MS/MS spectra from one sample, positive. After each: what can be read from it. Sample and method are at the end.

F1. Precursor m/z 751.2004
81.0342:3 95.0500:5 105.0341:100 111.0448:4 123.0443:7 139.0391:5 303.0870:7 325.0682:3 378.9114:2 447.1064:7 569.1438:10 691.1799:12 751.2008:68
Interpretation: Mass differences fit C2H4O2 to 691.1799. Formula candidates: C24H39N4O23+ (score 0.32, explains 98%); C39H36NaO14+ (score 0.24, explains 92%). It comes off at 4.7 min.

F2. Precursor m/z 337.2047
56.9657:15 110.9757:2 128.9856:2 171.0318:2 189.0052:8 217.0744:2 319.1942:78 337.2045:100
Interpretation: Mass differences fit H2O to 319.1942. Formula candidates: C19H30ClN2O+ (score 0.51, explains 52%). If right, neutral C19H29ClN2O, [M+H]+. It comes off at 5.0 min.

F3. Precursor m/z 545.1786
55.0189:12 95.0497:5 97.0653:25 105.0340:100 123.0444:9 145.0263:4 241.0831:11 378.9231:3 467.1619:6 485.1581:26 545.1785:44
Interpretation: Mass differences fit C2H4O2 to 485.1581. Small ions: 97.0653 C6H9O+, 95.0497 C6H7O+, 55.0189 C3H3O+. It comes off at 5.0 min.

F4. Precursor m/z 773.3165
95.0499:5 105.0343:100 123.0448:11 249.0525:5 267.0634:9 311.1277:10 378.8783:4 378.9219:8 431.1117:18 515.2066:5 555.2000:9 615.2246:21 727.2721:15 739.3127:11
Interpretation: Small ions: 123.0448 C7H7O2+, 95.0499 C6H7O+. It comes off at 5.1 min.

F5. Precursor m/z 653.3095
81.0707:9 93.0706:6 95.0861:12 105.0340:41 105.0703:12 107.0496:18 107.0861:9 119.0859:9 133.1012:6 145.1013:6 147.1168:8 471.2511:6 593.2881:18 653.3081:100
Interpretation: Mass differences fit C2H4O2 to 593.2881. Small ions: 147.1168 C11H15+, 145.1013 C11H13+, 133.1012 C10H13+, 119.0859 C9H11+, 107.0861 C8H11+, 107.0496 C7H7O+, 105.0703 C8H9+, 95.0861 C7H11+, 93.0706 C7H9+, 81.0707 C6H9+. Formula candidates: C33H50O11P+ (score 0.19, explains 100%). It comes off at 5.0 min.

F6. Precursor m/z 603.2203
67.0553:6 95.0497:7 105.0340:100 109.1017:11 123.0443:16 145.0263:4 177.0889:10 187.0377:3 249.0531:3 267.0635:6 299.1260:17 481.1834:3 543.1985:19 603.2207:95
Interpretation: Tentative composition C32H36NaO10+. Confidence 0.66. It comes off at 4.8 min.
Annotated peaks: 603.2207: C32H36NaO10+ precursor; 543.1985: C30H32NaO8+ (C2H4O2 lost); 299.1260: C16H20NaO4+; 267.0635: C14H12NaO4+; 177.0889: C9H14NaO2+; 145.0263: C7H6NaO2+; 123.0443: C7H7O2+; 109.1017: C8H13+; 105.0340: C7H5O+; 95.0497: C6H7O+; 67.0553: C5H7+

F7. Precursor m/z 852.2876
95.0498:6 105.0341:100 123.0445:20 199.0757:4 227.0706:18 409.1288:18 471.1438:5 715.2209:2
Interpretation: Tentative composition C46H46NO15+. Confidence 0.59. It comes off at 5.1 min.
Annotated peaks: 471.1438: C28H23O7+; 409.1288: C23H21O7+; 227.0706: C14H11O3+; 123.0445: C7H7O2+; 105.0341: C7H5O+; 95.0498: C6H7O+

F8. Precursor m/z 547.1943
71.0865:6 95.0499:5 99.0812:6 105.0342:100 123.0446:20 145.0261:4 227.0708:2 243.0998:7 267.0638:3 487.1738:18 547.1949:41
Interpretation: Tentative composition C29H32NaO9+. Confidence 0.64. It comes off at 5.1 min.
Annotated peaks: 547.1949: C29H32NaO9+ precursor; 487.1738: C27H28NaO7+ (C2H4O2 lost); 243.0998: C13H16NaO3+; 123.0446: C7H7O2+; 105.0342: C7H5O+; 99.0812: C6H11O+; 95.0499: C6H7O+; 71.0865: C5H11+

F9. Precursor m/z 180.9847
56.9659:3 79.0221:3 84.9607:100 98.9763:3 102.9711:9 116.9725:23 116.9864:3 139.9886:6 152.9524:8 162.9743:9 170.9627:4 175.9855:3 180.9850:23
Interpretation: Likely inorganic or metal-containing ion. Confidence 0.80. It comes off at 5.3 min.

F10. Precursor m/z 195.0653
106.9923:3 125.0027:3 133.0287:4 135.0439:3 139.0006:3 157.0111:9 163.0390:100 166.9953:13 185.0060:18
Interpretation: Likely Dimethyl phthalate, COC(=O)c1ccccc1C(=O)OC (C10H10O4, [M+H]+). Class: Benzene and substituted derivatives. Confidence 0.72. It comes off at 4.4 min.
Annotated peaks: 163.0390: C9H7O3+ (CH4O lost)
Chance of each structure for C10H10O4 [M+H]+: Dimethyl phthalate, COC(=O)c1ccccc1C(=O)OC: 0.72; not listed: 0.28

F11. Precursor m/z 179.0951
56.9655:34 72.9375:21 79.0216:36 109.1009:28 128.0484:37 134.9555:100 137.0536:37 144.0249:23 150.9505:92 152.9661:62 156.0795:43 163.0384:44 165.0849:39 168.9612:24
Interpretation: Small ions: 109.1009 C8H13+. It comes off at 4.3 min.

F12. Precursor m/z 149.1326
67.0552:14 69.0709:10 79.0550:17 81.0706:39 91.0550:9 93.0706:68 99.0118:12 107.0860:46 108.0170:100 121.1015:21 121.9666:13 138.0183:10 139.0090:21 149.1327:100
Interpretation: Composition C11H17+; not identified further. A better scan would help confirm this. Confidence 0.98. It comes off at 4.8 min.
Annotated peaks: 149.1327: C11H17+ precursor; 121.1015: C9H13+ (C2H4 lost); 107.0860: C8H11+ (C3H6 lost); 93.0706: C7H9+ (C4H8 lost); 91.0550: C7H7+ (C4H10 lost); 81.0706: C6H9+ (C5H8 lost); 79.0550: C6H7+ (C5H10 lost); 69.0709: C5H9+ (C6H8 lost); 67.0552: C5H7+ (C6H10 lost)
Chance of each structure for C11H18O [M+H-H2O]+: 2-(4-methylcyclohex-3-en-1-yl)but-3-en-2-ol, C=CC(C)(O)C1CC=C(C)CC1: 0.21; Nopol, CC1(C)C2CC=C(CCO)C1C2: 0.19; 2,5,5-trimethyl-6-methylidenebicyclo[2.2.1]heptan-2-ol, C=C1C2CC(CC2(C)O)C1(C)C: 0.13; not listed: 0.47

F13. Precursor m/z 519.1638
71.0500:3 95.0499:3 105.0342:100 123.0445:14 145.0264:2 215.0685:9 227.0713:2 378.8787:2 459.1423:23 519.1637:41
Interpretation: Mass differences fit C2H4O2 to 459.1423. Formula candidates: C27H28NaO9+ (score 0.42, explains 95%). It comes off at 4.5 min.

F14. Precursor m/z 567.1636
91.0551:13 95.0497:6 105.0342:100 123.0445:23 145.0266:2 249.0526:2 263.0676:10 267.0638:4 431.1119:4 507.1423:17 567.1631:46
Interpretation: Mass differences fit C2H4O2 to 507.1423. Small ions: 95.0497 C6H7O+, 91.0551 C7H7+. It comes off at 4.7 min.

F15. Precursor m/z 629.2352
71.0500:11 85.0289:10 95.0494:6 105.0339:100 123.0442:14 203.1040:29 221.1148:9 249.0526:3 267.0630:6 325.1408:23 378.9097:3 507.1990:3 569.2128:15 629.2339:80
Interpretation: Small ions: 85.0289 C4H5O2+, 71.0500 C4H7O+. Formula candidates: C31H37N2O12+ (score 0.10, explains 88%). It comes off at 4.8 min.

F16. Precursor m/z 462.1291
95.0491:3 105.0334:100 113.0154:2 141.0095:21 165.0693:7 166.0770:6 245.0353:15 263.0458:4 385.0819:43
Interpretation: Tentative composition C23H25ClNO7+. This ion alone may not settle the call. Confidence 0.68. It comes off at 4.2 min.
Annotated peaks: 165.0693: C7H14ClO2+; 105.0334: C7H5O+

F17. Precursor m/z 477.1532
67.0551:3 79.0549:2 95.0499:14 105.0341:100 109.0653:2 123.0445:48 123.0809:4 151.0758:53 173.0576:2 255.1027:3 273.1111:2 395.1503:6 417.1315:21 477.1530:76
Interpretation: Tentative composition C25H26NaO8+. Confidence 0.76. It comes off at 4.1 min.
Annotated peaks: 477.1530: C25H26NaO8+ precursor; 417.1315: C23H22NaO6+ (C2H4O2 lost); 395.1503: C23H23O6+ (C2H3NaO2 lost); 151.0758: C9H11O2+; 123.0445: C7H7O2+; 105.0341: C7H5O+; 95.0499: C6H7O+
Chance of each structure for C25H26O8 [M+Na]+: CCOC1C=C(COC(=O)c2ccccc2)C(OC(C)=O)C(OC(=O)c2ccccc2)C1O: 0.10; CCOC1C=CC(OC(=O)c2ccccc2)C(OC(C)=O)C1(O)COC(=O)c1ccccc1: 0.09; not listed: 0.81

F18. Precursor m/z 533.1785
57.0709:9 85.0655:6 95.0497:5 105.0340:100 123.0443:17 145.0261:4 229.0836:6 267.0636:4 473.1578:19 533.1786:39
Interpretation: Mass differences fit C2H4O2 to 473.1578. Formula candidates: C28H30NaO9+ (score 0.57, explains 97%). If right, neutral C28H30O9, [M+Na]+. Assuming C28H30NaO9+: peaks explained: 473.1578 C26H26NaO7+, 229.0836 C12H14NaO3+, 145.0261 C7H6NaO2+, 123.0443 C7H7O2+, 105.0340 C7H5O+, 95.0497 C6H7O+, 85.0655 C5H9O+, 57.0709 C4H9+. It comes off at 4.8 min.

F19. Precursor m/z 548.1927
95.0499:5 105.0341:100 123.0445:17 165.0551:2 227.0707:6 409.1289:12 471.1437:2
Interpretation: Tentative composition C30H30NO9+. Confidence 0.72. It comes off at 4.7 min.
Annotated peaks: 409.1289: C23H21O7+ (C7H9NO2 lost); 227.0707: C14H11O3+; 123.0445: C7H7O2+; 105.0341: C7H5O+; 95.0499: C6H7O+
Chance of each structure for C30H26O9 [M+NH4]+: CC(=O)OC1C(OC(=O)c2ccccc2)C=CC(OC(=O)c2ccccc2)C1(O)COC(=O)c1ccccc1: 0.11; C#CCOC1OC(COC(=O)c2ccccc2)C(O)C(OC(=O)c2ccccc2)C1OC(=O)c1ccccc1: 0.06; C#CCOC1OC(CO)C(OC(=O)c2ccccc2)C(OC(=O)c2ccccc2)C1OC(=O)c1ccccc1: 0.04; not listed: 0.79

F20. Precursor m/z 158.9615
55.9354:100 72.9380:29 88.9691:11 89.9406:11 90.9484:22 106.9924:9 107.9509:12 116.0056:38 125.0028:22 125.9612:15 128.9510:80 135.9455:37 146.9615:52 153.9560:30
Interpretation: Likely inorganic or metal-containing ion. Confidence 0.80. It comes off at 4.5 min.

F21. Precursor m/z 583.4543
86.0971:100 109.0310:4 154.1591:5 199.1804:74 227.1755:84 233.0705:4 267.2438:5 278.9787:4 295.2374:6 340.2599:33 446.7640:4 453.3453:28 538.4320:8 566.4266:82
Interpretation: Tentative composition C30H59N6O5+. Confidence 0.89. It comes off at 4.7 min.
Annotated peaks: 538.4320: C29H56N5O4+ (CH3NO lost); 453.3453: C24H45N4O4+ (C6H14N2O lost); 340.2599: C18H34N3O3+; 267.2438: C16H31N2O+; 227.1755: C12H23N2O2+; 199.1804: C11H23N2O+; 154.1591: C10H20N+; 86.0971: C5H12N+
Chance of each structure for C30H55N5O5 [M+NH4]+: Viscumamide, CCC(C)C1NC(=O)C(CC(C)C)NC(=O)C(C(C)CC)NC(=O)C(CC(C)C)NC(=O)C(CC(C)C)NC1=O: 0.15; CC(C)CC1NC(=O)C(CC(C)C)NC(=O)C(CC(C)C)NC(=O)C(CC(C)C)NC(=O)C(CC(C)C)NC1=O: 0.05; not listed: 0.80

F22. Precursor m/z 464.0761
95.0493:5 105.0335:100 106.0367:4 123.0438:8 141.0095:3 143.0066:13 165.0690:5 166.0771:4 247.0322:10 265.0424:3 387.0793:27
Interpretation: Formula candidates: C19H18N3O9S+ (score 0.43, explains 90%). It comes off at 4.2 min.

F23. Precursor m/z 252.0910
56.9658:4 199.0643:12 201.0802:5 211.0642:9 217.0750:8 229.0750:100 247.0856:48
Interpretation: Likely metal adduct ion. Confidence 0.76. It comes off at 5.1 min.

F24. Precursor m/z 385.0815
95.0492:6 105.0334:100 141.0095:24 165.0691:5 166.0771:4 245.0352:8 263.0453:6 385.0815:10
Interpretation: Formula candidates: C14H17N4O7S+ (score 0.68, explains 92%); C17H16F3N2O3S+ (score 0.18, explains 96%). If right, neutral C14H16N4O7S, [M+H]+. Assuming C14H17N4O7S+: fragment formulas: 263.0453 C7H11N4O5S+, 245.0352 C7H9N4O4S+, 105.0334 C7H5O+, 95.0492 C6H7O+. It comes off at 4.3 min.

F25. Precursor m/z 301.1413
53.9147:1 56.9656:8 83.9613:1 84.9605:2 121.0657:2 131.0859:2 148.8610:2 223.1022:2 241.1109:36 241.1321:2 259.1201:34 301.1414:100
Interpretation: Composition C16H22NaO4+; not identified further. This ion alone may not settle the call. It comes off at 4.9 min.

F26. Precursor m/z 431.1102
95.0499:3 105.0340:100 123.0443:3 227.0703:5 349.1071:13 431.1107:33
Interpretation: Formula candidates: C23H20NaO7+ (score 0.64, explains 100%). If right, neutral C23H20O7, [M+Na]+. Assuming C23H20NaO7+: main product ions: 227.0703 C14H11O3+, 105.0340 C7H5O+. It comes off at 4.4 min.

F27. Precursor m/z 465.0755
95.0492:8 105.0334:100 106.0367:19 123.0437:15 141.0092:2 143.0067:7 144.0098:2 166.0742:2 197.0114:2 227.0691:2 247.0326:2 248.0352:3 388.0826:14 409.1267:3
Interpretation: Tentatively O=C(CN1C(=C(O)c2ccccc2)C(=O)c2ccccc2S1(=O)=O)c1ccc([N+](=O)[O-])cc1 (C23H16N2O7S, [M+H]+). Confidence 0.57. It comes off at 4.2 min.
Annotated peaks: 388.0826: C22H14NO6+ (CH3NOS lost); 123.0437: C7H7O2+; 105.0334: C7H5O+; 95.0492: C6H7O+

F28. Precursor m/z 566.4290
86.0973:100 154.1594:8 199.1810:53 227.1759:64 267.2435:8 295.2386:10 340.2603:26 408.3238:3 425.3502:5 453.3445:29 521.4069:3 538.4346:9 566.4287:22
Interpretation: Tentatively Viscumamide, CCC(C)C1NC(=O)C(CC(C)C)NC(=O)C(C(C)CC)NC(=O)C(CC(C)C)NC(=O)C(CC(C)C)NC1=O or a related isomer (C30H55N5O5, [M+H]+). Class: Carboxylic acids and derivatives. Confidence 0.51. It comes off at 4.7 min.
Annotated peaks: 566.4287: C30H56N5O5+ precursor; 538.4346: C29H56N5O4+ (CO lost); 453.3445: C24H45N4O4+ (C6H11NO lost); 425.3502: C23H45N4O3+ (C7H11NO2 lost); 340.2603: C18H34N3O3+; 295.2386: C17H31N2O2+; 267.2435: C16H31N2O+; 227.1759: C12H23N2O2+; 199.1810: C11H23N2O+; 154.1594: C10H20N+; 86.0973: C5H12N+
Chance of each structure for C30H55N5O5 [M+H]+: CC(C)CC1NC(=O)C(CC(C)C)NC(=O)C(CC(C)C)NC(=O)C(CC(C)C)NC(=O)C(CC(C)C)NC1=O: 0.19; Viscumamide, CCC(C)C1NC(=O)C(CC(C)C)NC(=O)C(C(C)CC)NC(=O)C(CC(C)C)NC(=O)C(CC(C)C)NC1=O: 0.13; Clavatustide C, CCC(C)C1NC(=O)C(CC(C)C)NC(=O)C(CC(C)C)NC(=O)C(CC(C)C)NC(=O)C(C(C)CC)NC1=O: 0.07; Cyclo-(L-Ile-Leu-Leu-Leu-Leu), CCC(C)C1NC(=O)C(CC(C)C)NC(=O)C(CC(C)C)NC(=O)C(CC(C)C)NC(=O)C(CC(C)C)NC1=O: 0.07; not listed: 0.54

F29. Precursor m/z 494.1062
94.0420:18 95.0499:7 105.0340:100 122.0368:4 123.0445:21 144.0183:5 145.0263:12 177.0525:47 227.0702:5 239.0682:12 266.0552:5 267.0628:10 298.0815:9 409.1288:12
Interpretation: Small ions: 95.0499 C6H7O+. Formula candidates: C23H21NNaO10+ (score 0.28, explains 100%); C23H19F3NO8+ (score 0.09, explains 95%). It comes off at 4.3 min.

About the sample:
Organism: Croton meridionalis
Acquired on: Q Exactive
Study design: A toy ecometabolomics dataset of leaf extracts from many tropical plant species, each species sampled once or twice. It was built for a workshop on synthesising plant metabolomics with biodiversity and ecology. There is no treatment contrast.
Material: leaves
Method: Q Exactive, reverse phase C18, ESI positive
Extract: ethyl acetate (100%)
Title: sdiv ecometabolomics toydataset
Tags: ecometabolomics
